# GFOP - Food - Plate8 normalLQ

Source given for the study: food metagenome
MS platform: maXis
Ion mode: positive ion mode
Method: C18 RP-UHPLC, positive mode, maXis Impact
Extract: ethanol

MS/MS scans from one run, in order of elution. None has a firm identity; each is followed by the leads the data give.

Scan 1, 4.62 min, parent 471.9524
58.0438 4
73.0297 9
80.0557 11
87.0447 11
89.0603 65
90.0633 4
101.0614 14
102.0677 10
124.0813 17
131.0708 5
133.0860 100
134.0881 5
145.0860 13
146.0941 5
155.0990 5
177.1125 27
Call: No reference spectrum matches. No confident formula. Low-mass fragments fit 145.0860 C7H13O3+, 89.0603 C4H9O2+, 87.0447 C4H7O2+. Often a marker: 89.0603 (polyethylene glycol unit); isomers are possible.

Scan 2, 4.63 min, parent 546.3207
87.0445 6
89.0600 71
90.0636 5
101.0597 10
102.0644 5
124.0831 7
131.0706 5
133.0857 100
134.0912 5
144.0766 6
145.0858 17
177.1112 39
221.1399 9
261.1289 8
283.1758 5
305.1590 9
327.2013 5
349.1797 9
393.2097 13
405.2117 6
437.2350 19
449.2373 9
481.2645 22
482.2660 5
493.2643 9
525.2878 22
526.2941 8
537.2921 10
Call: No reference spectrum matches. No confident formula. Low-mass fragments fit 145.0858 C7H13O3+, 144.0766 C5H10N3O2+, 131.0706 C6H11O3+, 101.0597 C5H9O2+, 89.0600 C4H9O2+, 87.0445 C4H7O2+. Often a marker: 89.0600 (polyethylene glycol unit); isomers are possible.

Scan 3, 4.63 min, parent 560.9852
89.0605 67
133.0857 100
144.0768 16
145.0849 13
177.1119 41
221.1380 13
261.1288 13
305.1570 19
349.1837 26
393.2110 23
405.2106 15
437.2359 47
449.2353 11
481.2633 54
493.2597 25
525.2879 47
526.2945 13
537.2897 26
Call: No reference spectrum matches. No confident formula. Low-mass fragments fit 144.0768 C5H10N3O2+.

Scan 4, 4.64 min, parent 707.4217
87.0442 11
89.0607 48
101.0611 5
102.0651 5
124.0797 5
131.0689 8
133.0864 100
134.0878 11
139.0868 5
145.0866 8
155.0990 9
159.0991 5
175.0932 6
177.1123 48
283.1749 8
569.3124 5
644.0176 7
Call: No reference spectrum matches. No confident formula. Low-mass fragments fit 87.0442 C4H7O2+.

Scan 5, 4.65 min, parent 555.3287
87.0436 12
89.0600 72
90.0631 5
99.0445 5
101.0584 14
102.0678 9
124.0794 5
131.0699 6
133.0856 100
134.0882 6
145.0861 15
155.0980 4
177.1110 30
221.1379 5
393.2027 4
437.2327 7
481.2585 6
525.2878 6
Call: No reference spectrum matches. No confident formula. Low-mass fragments fit 145.0861 C7H13O3+, 131.0699 C6H11O3+, 89.0600 C4H9O2+, 87.0436 C4H7O2+. Often a marker: 89.0600 (polyethylene glycol unit); isomers are possible.

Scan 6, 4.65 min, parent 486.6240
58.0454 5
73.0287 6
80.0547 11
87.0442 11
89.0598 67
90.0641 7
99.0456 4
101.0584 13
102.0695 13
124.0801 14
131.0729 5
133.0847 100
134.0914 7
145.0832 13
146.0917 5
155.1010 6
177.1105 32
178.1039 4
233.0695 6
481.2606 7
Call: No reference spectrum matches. No confident formula. Low-mass fragments fit 89.0598 C4H9O2+, 87.0442 C4H7O2+, 73.0287 C3H5O2+. Often a marker: 89.0598 (polyethylene glycol unit); isomers are possible.

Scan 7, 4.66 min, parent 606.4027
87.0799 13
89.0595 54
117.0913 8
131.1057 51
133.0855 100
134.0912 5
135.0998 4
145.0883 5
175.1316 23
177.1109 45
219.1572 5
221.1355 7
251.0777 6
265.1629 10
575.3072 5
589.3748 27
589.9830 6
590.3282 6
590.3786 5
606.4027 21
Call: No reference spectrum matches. No confident formula. Neutral losses: NH3 to 589.3748. Low-mass fragments fit 117.0913 C6H13O2+, 89.0595 C4H9O2+. Often a marker: 89.0595 (polyethylene glycol unit); isomers are possible.

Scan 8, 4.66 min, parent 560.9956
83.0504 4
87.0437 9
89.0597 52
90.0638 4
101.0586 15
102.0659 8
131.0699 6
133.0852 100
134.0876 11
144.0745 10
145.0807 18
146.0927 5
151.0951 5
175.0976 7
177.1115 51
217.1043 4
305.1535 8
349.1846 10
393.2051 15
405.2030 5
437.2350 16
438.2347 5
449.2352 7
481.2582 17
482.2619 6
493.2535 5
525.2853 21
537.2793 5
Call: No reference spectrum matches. No confident formula. Low-mass fragments fit 102.0659 C3H8N3O+, 89.0597 C4H9O2+, 87.0437 C4H7O2+. Often a marker: 89.0597 (polyethylene glycol unit); isomers are possible.

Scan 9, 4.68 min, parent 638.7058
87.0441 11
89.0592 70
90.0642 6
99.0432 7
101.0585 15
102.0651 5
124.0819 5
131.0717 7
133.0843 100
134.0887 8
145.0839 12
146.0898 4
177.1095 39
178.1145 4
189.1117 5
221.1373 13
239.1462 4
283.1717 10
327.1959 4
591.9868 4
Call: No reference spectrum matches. No confident formula. Low-mass fragments fit 89.0592 C4H9O2+, 87.0441 C4H7O2+. Often a marker: 89.0592 (polyethylene glycol unit); isomers are possible.

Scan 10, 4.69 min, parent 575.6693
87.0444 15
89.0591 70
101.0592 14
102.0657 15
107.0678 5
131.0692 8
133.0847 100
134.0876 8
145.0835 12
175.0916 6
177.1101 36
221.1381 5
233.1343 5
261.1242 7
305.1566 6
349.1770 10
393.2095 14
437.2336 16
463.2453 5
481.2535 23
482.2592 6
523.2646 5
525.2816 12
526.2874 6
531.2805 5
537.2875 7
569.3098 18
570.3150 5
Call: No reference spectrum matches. No confident formula. Low-mass fragments fit 102.0657 C3H8N3O+, 87.0444 C4H7O2+.

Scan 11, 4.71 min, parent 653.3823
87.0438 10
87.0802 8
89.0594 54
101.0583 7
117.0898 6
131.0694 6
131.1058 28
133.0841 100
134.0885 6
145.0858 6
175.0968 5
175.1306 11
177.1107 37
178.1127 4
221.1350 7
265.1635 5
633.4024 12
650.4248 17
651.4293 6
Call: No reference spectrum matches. No confident formula. Low-mass fragments fit 145.0858 C7H13O3+, 89.0594 C4H9O2+, 87.0802 C5H11O+, 87.0438 C4H7O2+. Often a marker: 89.0594 (polyethylene glycol unit); isomers are possible.

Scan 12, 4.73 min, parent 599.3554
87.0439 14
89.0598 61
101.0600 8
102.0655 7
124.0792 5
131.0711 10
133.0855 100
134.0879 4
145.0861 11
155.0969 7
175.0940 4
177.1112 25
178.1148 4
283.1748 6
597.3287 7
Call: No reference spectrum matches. No confident formula. Low-mass fragments fit 145.0861 C7H13O3+, 101.0600 C5H9O2+, 89.0598 C4H9O2+, 87.0439 C4H7O2+. Often a marker: 89.0598 (polyethylene glycol unit); isomers are possible.

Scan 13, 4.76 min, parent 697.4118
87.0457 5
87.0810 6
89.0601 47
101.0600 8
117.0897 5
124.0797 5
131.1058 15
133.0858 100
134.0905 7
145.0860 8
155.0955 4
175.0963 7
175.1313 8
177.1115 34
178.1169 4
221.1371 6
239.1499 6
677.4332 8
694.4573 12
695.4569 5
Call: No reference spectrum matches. No confident formula. Low-mass fragments fit 145.0860 C7H13O3+, 101.0600 C5H9O2+, 89.0601 C4H9O2+, 87.0810 C5H11O+. Often a marker: 89.0601 (polyethylene glycol unit); isomers are possible.

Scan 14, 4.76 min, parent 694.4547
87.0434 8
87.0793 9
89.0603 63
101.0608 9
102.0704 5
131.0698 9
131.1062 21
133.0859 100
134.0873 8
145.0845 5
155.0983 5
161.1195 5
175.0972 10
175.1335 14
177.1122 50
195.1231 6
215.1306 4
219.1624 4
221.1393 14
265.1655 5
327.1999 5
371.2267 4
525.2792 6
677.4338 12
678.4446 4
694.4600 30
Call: Tentative composition C31H68NO15+. (p = 0.54).
Peak formulas, by exact mass: m/z 87.0434 C4H7O2+; m/z 89.0603 C4H9O2+; m/z 131.0698 C6H11O3+; m/z 131.1062 C7H15O2+; m/z 175.0972 C8H15O4+; m/z 175.1335 C9H19O3+; m/z 195.1231 C8H19O5+; m/z 265.1655 C12H25O6+; m/z 371.2267 C16H35O9+; m/z 677.4338 C31H65O15+; m/z 694.4600 precursor
Structure candidates for C31H64O15 [M+NH4]+, most likely first: 0.26 CCCOCCOCCOCCOCCOCCOCCOCCOCCOCCOCCOCCOCCOCCOCCO; 0.74 something else

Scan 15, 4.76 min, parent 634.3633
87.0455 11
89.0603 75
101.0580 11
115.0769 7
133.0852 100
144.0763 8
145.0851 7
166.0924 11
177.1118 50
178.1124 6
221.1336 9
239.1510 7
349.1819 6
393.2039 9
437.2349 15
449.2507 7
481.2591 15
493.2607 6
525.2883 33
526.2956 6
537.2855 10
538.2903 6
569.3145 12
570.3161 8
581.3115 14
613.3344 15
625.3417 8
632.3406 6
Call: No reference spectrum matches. No confident formula. Low-mass fragments fit 144.0763 C5H10N3O2+, 89.0603 C4H9O2+. Often a marker: 89.0603 (polyethylene glycol unit); isomers are possible.

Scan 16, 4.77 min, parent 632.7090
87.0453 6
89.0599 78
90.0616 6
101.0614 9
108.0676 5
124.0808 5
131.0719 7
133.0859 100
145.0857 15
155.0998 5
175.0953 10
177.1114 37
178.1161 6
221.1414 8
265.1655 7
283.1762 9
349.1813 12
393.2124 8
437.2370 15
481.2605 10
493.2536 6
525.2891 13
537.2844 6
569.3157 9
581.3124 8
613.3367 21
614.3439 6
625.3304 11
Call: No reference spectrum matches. No confident formula. Low-mass fragments fit 145.0857 C7H13O3+, 89.0599 C4H9O2+. Often a marker: 89.0599 (polyethylene glycol unit); isomers are possible.

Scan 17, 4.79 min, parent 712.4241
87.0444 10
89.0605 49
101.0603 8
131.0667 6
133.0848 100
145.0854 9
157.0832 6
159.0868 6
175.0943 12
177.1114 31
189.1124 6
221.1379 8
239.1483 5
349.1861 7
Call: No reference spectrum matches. No confident formula. Low-mass fragments fit 101.0603 C5H9O2+, 87.0444 C4H7O2+.

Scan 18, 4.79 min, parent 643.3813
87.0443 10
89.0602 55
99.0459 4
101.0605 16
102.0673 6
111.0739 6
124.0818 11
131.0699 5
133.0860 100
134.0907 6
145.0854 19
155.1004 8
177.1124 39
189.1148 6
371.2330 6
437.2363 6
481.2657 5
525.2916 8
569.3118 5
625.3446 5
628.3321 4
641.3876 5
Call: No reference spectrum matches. No confident formula. Low-mass fragments fit 89.0602 C4H9O2+, 87.0443 C4H7O2+. Often a marker: 89.0602 (polyethylene glycol unit); isomers are possible.

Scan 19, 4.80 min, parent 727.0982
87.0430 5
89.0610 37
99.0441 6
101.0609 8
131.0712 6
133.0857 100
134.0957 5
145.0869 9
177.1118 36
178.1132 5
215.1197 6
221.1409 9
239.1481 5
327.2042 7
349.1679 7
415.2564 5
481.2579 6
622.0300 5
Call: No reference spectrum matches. No confident formula. Low-mass fragments fit 99.0441 C5H7O2+.
